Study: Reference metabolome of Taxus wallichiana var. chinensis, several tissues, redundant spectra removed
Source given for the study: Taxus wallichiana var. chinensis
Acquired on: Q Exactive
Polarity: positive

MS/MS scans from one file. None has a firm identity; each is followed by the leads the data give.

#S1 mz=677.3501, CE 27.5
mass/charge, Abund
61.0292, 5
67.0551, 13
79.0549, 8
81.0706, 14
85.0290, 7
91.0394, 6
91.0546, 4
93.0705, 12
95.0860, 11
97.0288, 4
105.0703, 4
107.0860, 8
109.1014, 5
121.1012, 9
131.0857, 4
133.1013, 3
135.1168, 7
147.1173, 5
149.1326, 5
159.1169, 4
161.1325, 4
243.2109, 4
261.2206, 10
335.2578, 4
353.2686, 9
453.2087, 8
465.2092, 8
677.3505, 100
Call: Best ion formula, uncertain: C34H54NaO12+.
Annotated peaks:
  m/z 61.0292 C2H5O2+
  m/z 67.0551 C5H7+
  m/z 79.0549 C6H7+
  m/z 81.0706 C6H9+
  m/z 85.0290 C4H5O2+
  m/z 91.0394 C3H7O3+
  m/z 91.0546 C7H7+
  m/z 93.0705 C7H9+
  m/z 95.0860 C7H11+
  m/z 97.0288 C5H5O2+
  m/z 105.0703 C8H9+
  m/z 107.0860 C8H11+
  m/z 109.1014 C8H13+
  m/z 121.1012 C9H13+
  m/z 131.0857 C10H11+
  m/z 133.1013 C10H13+
  m/z 135.1168 C10H15+
  m/z 147.1173 C11H15+
  m/z 149.1326 C11H17+
  m/z 159.1169 C12H15+
  m/z 161.1325 C12H17+
  m/z 243.2109 C18H27+
  m/z 261.2206 C18H29O+
  m/z 335.2578 C21H35O3+
  m/z 353.2686 C21H37O4+
  m/z 453.2087 C21H34NaO9+
  m/z 465.2092 C22H34NaO9+
  m/z 677.3505 precursor

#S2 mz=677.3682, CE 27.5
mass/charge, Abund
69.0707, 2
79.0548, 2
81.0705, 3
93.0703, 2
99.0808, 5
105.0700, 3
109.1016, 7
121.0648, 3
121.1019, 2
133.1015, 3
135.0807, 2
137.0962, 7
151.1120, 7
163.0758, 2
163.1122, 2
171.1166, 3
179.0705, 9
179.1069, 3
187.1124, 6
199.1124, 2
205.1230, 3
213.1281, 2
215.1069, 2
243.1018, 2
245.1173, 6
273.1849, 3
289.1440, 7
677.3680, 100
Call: Candidate ion formulas, none certain: C40H53O9+ (88% of fragment height). Top candidate: [M+H]+ of C40H52O9. If C40H53O9+: main product ions: 289.1440 C17H21O4+, 273.1849 C18H25O2+, 245.1173 C15H17O3+, 243.1018 C15H15O3+, 215.1069 C14H15O2+, 213.1281 C15H17O+, 205.1230 C13H17O2+, 199.1124 C14H15O+, 187.1124 C13H15O+, 179.1069 C11H15O2+, 179.0705 C10H11O3+, 171.1166 C13H15+, 163.1122 C11H15O+, 163.0758 C10H11O2+, 151.1120 C10H15O+, 137.0962 C9H13O+, 135.0807 C9H11O+, 133.1015 C10H13+, 121.1019 C9H13+, 121.0648 C8H9O+, 109.1016 C8H13+, 105.0700 C8H9+, 99.0808 C6H11O+, 93.0703 C7H9+, 81.0705 C6H9+, 79.0548 C6H7+, 69.0707 C5H9+. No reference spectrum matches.

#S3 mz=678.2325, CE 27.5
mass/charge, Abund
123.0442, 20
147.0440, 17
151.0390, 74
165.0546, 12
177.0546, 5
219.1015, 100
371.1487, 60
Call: Low-mass fragments fit 123.0442 C7H7O2+. Candidate ion formulas, none certain: C39H36NO10+ (94% of fragment height). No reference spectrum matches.
